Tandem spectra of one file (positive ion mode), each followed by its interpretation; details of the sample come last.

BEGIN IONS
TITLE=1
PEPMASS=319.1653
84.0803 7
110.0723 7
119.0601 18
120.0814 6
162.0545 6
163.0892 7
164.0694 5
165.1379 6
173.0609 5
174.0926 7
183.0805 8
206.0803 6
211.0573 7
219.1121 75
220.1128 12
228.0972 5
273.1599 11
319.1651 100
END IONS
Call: Best ion formula, uncertain: C17H23N2O4+. RT 2.5 min.
Annotated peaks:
m/z 319.1651 C17H23N2O4+ (precursor)
m/z 273.1599 C16H21N2O2+ loss of CH2O2
m/z 219.1121 C12H15N2O2+
m/z 206.0803 C11H12NO3+
m/z 183.0805 C13H11O+
m/z 165.1379 C10H17N2+
m/z 164.0694 C9H10NO2+
m/z 162.0545 C9H8NO2+
m/z 119.0601 C7H7N2+
m/z 84.0803 C5H10N+

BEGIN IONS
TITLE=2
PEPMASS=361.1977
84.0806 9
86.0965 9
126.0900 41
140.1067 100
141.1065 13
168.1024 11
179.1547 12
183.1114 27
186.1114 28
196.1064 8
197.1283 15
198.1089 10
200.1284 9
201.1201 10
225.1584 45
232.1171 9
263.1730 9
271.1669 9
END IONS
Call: Best ion formula, uncertain: C17H25N6O3+. This spectrum alone may not be enough to confirm it. RT 2.5 min.
Candidates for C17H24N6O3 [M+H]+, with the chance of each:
tryptophylarginine, NC(N)=NCCCC(NC(=O)C(N)Cc1c[nH]c2ccccc12)C(=O)O: 0.35
N=C(N)NCCCC(N)C(=O)NC(Cc1c[nH]c2ccccc12)C(=O)O: 0.06
none of these: 0.59
Annotated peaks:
m/z 225.1584 C12H21N2O2+
m/z 200.1284 C10H18NO3+
m/z 197.1283 C10H17N2O2+
m/z 196.1064 C9H14N3O2+
m/z 186.1114 C9H16NO3+
m/z 183.1114 C9H15N2O2+
m/z 140.1067 C8H14NO+
m/z 126.0900 C7H12NO+
m/z 86.0965 C5H12N+
m/z 84.0806 C5H10N+

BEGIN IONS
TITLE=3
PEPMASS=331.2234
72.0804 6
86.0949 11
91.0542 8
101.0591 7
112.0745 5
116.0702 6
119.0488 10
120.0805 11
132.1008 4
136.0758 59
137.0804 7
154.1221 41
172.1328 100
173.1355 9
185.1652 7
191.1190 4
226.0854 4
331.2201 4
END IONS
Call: Likely formula C16H30N2O5 ([M+H]+, ion C16H31N2O5+). A better scan would help confirm this. RT 2.5 min.
Annotated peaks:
m/z 331.2201 C16H31N2O5+ (precursor)
m/z 172.1328 C9H18NO2+
m/z 154.1221 C9H16NO+
m/z 136.0758 C8H10NO+
m/z 132.1008 C6H14NO2+
m/z 120.0805 C8H10N+
m/z 119.0488 C8H7O+
m/z 116.0702 C5H10NO2+
m/z 112.0745 C6H10NO+
m/z 101.0591 C5H9O2+
m/z 91.0542 C7H7+
m/z 72.0804 C4H10N+

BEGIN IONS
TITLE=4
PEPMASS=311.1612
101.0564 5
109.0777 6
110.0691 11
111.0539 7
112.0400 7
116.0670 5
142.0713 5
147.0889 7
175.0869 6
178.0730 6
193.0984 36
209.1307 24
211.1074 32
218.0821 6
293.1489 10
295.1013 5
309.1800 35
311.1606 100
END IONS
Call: Losses from the precursor: H2O to 293.1489. Formula: undetermined. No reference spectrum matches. RT 2.6 min.

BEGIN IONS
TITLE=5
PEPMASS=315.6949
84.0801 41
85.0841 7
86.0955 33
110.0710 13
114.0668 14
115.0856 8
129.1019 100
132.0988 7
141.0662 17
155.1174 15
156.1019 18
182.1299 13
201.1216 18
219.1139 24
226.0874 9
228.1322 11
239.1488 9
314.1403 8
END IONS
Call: By mass alone: 115.0856 C5H11N2O+, 86.0955 C5H12N+, 84.0801 C5H10N+. Possible markers: 86.0955 (leucine or isoleucine immonium), 84.0801 (lysine or pipecolate immonium). Formula: undetermined. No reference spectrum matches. RT 2.6 min.

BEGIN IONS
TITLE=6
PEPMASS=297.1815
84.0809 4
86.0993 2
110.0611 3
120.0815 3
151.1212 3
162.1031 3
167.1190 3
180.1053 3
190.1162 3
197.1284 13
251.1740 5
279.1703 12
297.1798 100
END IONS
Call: Best ion formula, uncertain: C15H25N2O4+. A better scan would help confirm this. RT 2.6 min.
Annotated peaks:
m/z 297.1798 C15H25N2O4+ (precursor)
m/z 279.1703 C15H23N2O3+ loss of H2O
m/z 251.1740 C14H23N2O2+ loss of CH2O2
m/z 197.1284 C10H17N2O2+
m/z 162.1031 C11H14O+•
m/z 84.0809 C5H10N+

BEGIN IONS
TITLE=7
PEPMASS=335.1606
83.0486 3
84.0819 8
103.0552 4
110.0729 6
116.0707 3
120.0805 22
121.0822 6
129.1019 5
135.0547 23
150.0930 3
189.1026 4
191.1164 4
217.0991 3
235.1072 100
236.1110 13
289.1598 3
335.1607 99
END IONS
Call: Best ion formula, uncertain: C17H23N2O5+. A better scan would help confirm this. RT 2.7 min.
Annotated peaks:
m/z 335.1607 C17H23N2O5+ (precursor)
m/z 235.1072 C12H15N2O3+
m/z 135.0547 C7H7N2O+
m/z 129.1019 C6H13N2O+
m/z 120.0805 C8H10N+

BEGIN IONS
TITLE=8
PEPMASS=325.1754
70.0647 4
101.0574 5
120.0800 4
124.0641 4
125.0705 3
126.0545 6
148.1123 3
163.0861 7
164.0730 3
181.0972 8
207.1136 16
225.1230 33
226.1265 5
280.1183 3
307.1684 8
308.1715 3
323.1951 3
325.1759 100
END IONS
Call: Likely formula C16H24N2O5 ([M+H]+, ion C16H25N2O5+). A better scan would help confirm this. RT 2.7 min.
Annotated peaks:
m/z 325.1759 C16H25N2O5+ (precursor)
m/z 225.1230 C11H17N2O3+
m/z 181.0972 C9H13N2O2+
m/z 163.0861 C9H11N2O+
m/z 148.1123 C10H14N+
m/z 126.0545 C6H8NO2+
m/z 125.0705 C6H9N2O+
m/z 120.0800 C8H10N+
m/z 70.0647 C4H8N+

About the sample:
Organism or sample type: Homo sapiens
Acquired on: maXis
Preparation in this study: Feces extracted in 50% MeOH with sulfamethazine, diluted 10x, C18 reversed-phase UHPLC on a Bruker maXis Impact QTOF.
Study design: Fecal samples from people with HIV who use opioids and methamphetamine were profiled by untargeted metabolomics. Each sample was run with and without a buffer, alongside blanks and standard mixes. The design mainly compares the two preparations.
Treatment: no buffer
Material: feces
Clinical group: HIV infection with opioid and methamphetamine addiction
Method: C18 RP-UHPLC, Bruker maXis Impact
Extract: 50% methanol
Project: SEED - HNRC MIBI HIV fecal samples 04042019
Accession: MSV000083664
